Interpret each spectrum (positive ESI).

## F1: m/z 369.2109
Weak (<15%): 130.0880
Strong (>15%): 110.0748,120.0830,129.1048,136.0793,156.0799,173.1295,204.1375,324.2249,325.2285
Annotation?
Best ion formula, uncertain: C17H29N4O5+. This ion alone may not settle the call. Some main peaks are unassigned, so the spectrum may be mixed. It comes off at 3.2 min.

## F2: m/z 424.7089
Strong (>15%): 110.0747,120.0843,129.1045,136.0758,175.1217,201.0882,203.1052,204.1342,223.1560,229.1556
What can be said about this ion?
Small ions: 136.0758 C8H10NO+. It comes off at 3.3 min.

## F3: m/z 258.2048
Weak (<15%): 81.0759,91.0605,107.0568,109.1045,132.0807 [C9H10N+]
Strong (>15%): 95.0900,222.1854 [C14H24NO+ (loss of 2 H2O)],223.1906,240.1960 [C14H26NO2+ (loss of H2O)],241.1975
What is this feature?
Best ion formula, uncertain: C14H28NO3+. It comes off at 3.3 min.

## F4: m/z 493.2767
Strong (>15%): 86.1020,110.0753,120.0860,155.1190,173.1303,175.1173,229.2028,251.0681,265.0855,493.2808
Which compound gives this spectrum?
The ion is C28H37N4O4+. This scan alone may not settle the call. It comes off at 3.4 min.

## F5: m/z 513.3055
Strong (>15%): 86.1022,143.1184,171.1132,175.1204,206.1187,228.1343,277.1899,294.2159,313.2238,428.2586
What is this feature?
Small ions: 171.1132 C8H15N2O2+, 143.1184 C7H15N2O+. It comes off at 3.4 min.

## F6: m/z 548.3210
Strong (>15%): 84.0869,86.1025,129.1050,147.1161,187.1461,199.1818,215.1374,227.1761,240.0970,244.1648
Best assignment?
Best ion formula, uncertain: C27H50NO8S+. This spectrum alone may not be enough to confirm it. Some main peaks are unassigned, so the spectrum may be mixed. It comes off at 3.4 min.

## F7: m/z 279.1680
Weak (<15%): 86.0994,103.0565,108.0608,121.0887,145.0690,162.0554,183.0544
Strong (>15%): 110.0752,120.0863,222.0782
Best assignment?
The ion is C15H23N2O3+. This scan alone may not settle the call. Some main peaks are unassigned, so the spectrum may be mixed. It comes off at 3.4 min.

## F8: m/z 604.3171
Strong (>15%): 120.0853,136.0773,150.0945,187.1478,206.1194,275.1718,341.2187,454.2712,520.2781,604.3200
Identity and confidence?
No annotation. It comes off at 3.4 min.

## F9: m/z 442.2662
Weak (<15%): 149.0616,207.1205,220.1344 [C13H18NO2+],276.2058,277.1913 [C16H25N2O2+],294.2179,442.2699 [C25H36N3O4+ (precursor)]
Strong (>15%): 107.0533,205.1341 [C12H17N2O+],206.1186 [C12H16NO2+]
What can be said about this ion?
Likely formula C25H35N3O4 ([M+H]+, ion C25H36N3O4+). Class: Phenols. It comes off at 3.4 min.
Possible structures for C25H35N3O4 [M+H]+ (probability): 0.11 NCCCCN(CCCNC(=O)CCc1ccc(O)cc1)C(=O)CCc1ccc(O)cc1 (in silico) | 0.05 O=C(CCc1ccc(O)cc1)NCCCCNCCCNC(=O)CCc1ccc(O)cc1 (in silico) | 0.84 not listed

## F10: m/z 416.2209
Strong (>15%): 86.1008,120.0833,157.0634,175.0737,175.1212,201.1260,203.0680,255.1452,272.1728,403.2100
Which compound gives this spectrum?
Unknown. It comes off at 3.4 min.

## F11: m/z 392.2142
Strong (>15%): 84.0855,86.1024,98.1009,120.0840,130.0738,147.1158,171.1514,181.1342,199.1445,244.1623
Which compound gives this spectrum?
Unassigned. It comes off at 3.4 min.

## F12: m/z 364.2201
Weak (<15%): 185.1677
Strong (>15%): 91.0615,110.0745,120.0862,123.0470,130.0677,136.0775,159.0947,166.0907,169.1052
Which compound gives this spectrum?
No confident match or formula. It comes off at 3.5 min.

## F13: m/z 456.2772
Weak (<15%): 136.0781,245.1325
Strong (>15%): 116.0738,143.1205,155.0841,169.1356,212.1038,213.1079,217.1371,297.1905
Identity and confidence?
Best ion formula, uncertain: C21H38N5O6+. This scan alone may not settle the call. It comes off at 3.5 min.

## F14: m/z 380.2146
Weak (<15%): 101.0766,110.0757,120.0831,130.0679,143.1207,159.0893,188.1518
Strong (>15%): 86.1022,142.1263,187.1454 [C9H19N2O2+]
What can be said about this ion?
Likely formula C19H29N3O5 ([M+H]+, ion C19H30N3O5+). This scan alone may not settle the call. It comes off at 3.5 min.
Possible structures for C19H29N3O5 [M+H]+ (probability): 0.14 Thr-Leu-Phe, CC(C)CC(NC(=O)C(N)C(C)O)C(=O)NC(Cc1ccccc1)C(=O)O | 0.07 Leu-Thr-Phe, CC(C)CC(N)C(=O)NC(C(=O)NC(Cc1ccccc1)C(=O)O)C(C)O | 0.07 Thr-Ile-Phe, CCC(C)C(NC(=O)C(N)C(C)O)C(=O)NC(Cc1ccccc1)C(=O)O | 0.05 Leu-Phe-Thr, CC(C)CC(N)C(=O)NC(Cc1ccccc1)C(=O)NC(C(=O)O)C(C)O | 0.67 not listed

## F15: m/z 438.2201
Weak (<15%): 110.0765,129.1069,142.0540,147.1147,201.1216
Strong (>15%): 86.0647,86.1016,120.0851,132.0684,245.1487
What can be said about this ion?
Unassigned. It comes off at 3.6 min.

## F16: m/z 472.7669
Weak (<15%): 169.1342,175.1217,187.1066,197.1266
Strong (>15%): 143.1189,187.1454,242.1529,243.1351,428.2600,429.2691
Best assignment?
Small ions: 169.1342 C9H17N2O+. It comes off at 3.6 min.

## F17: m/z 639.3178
Strong (>15%): 120.0845,236.1125 [C9H18NO6+],263.1389 [C14H19N2O3+],295.1671,313.1780 [C18H23N3O2+•],323.1589,331.1858,349.1952 [C27H25+],359.1807,377.1899
Identity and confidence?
Likely formula C30H46N4O11 ([M+H]+, ion C30H47N4O11+). Class: Carboxylic acids and derivatives. It comes off at 3.6 min.
Possible structures for C30H46N4O11 [M+H]+ (probability): 0.09 CC(C)CC(NC(=O)C(NCC(=O)C(O)C(O)C(O)CO)C(C)O)C(=O)NC(Cc1ccccc1)C(=O)N1CCCC1C(=O)O (in silico) | 0.09 CCC(C)C(NC(=O)C(NCC(=O)C(O)C(O)C(O)CO)C(C)O)C(=O)NC(Cc1ccccc1)C(=O)N1CCCC1C(=O)O (in silico) | 0.82 not listed

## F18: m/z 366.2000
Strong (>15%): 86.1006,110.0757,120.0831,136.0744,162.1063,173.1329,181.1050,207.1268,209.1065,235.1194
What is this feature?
The ion is C18H28N3O5+. This scan alone may not settle the call. It comes off at 3.7 min.

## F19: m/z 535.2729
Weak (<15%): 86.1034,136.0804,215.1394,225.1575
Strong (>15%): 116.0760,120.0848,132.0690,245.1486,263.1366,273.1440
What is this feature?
Best ion formula, uncertain: C26H39N4O8+. It comes off at 3.7 min.

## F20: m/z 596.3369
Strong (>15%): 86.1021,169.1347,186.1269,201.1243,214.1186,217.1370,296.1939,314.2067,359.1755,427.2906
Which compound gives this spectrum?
Unknown. It comes off at 3.7 min.

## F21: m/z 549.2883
Weak (<15%): 100.0804,260.1690,264.1448
Strong (>15%): 116.0750,120.0852,146.0841 [C9H10N2+•],239.1752 [C13H23N2O2+],259.1661 [C12H23N2O4+],263.1399 [C14H19N2O3+],287.1585
Annotation?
Best ion formula, uncertain: C27H41N4O8+. It comes off at 3.7 min.

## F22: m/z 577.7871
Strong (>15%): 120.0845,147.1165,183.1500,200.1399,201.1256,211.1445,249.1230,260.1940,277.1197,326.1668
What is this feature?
No annotation. It comes off at 3.8 min.

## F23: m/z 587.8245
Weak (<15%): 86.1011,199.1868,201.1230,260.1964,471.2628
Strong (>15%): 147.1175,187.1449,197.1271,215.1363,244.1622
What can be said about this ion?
Small ions: 147.1175 C11H15+. It comes off at 3.8 min.

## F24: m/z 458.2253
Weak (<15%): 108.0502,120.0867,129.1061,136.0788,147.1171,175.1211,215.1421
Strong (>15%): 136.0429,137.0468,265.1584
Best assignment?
Small ions: 147.1171 C11H15+. It comes off at 3.9 min.

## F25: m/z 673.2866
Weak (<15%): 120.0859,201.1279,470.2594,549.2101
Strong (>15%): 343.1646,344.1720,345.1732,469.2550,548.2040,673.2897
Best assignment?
No annotation. It comes off at 4.0 min.

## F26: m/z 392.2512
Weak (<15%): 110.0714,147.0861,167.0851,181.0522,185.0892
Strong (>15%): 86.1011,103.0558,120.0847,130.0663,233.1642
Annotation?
The ion is C21H34N3O4+. This scan alone may not settle the call. Some main peaks are unassigned, so the spectrum may be mixed. It comes off at 4.0 min.

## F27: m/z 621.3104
Weak (<15%): 201.1251
Strong (>15%): 116.0767,185.1679,213.1604 [C11H21N2O2+],218.1032 [C9H16NO5+],263.1392 [C14H19N2O3+],264.1436,331.1877 [C15H27N2O6+],332.1902,359.1834
What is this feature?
Likely formula C30H44N4O10 ([M+H]+, ion C30H45N4O10+). This scan alone may not settle the call. It comes off at 4.0 min.

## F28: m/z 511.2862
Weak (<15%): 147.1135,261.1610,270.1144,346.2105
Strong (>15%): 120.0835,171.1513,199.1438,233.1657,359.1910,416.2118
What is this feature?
Best ion formula, uncertain: C26H40N4NaO5+. This ion alone may not settle the call. It comes off at 4.0 min.

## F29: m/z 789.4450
Strong (>15%): 280.1634,298.1730 [C9H24N5O6+],387.0766,397.2453 [C19H33N4O5+],472.2758,473.2809,597.3374,598.3513,619.3474,789.4389
Best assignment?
Likely formula C38H60N8O10 ([M+H]+, ion C38H61N8O10+). Class: Polypeptides. This scan alone may not settle the call. It comes off at 4.0 min.

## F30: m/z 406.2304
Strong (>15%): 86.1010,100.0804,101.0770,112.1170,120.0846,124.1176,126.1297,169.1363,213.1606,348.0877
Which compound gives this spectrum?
Best ion formula, uncertain: C21H32N3O5+. This scan alone may not settle the call. Some main peaks are unassigned, so the spectrum may be mixed. It comes off at 4.0 min.

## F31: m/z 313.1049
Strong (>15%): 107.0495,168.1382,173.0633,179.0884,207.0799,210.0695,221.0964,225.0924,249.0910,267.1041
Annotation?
The ion is C18H17O5+. This scan alone may not settle the call. It comes off at 4.1 min.

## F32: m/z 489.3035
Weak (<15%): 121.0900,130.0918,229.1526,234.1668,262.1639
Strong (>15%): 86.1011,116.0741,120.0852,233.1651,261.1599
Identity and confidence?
The ion is C26H41N4O5+. This scan alone may not settle the call. It comes off at 4.1 min.

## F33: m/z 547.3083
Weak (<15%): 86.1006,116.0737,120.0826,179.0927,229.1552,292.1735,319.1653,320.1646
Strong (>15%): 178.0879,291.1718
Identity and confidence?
The ion is C28H43N4O7+. This scan alone may not settle the call. It comes off at 4.1 min.

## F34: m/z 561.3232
Weak (<15%): 116.0746,136.0805,146.0990,193.1069,229.1521,306.1892,559.3206
Strong (>15%): 192.1026 [C11H14NO2+],305.1868 [C17H25N2O3+],333.1801
Which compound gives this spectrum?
Likely formula C29H44N4O7 ([M+H]+, ion C29H45N4O7+). It comes off at 4.1 min.

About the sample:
Source: Mus musculus
Instrument: maXis 4G
Preparation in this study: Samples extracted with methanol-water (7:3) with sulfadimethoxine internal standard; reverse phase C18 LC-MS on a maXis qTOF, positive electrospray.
Treatment: PLT bile acid gavage
Extract: methanol-water (7:3)
Material: colon
Data set: Bile acids gavage experiment
Keywords: bile acids, mice
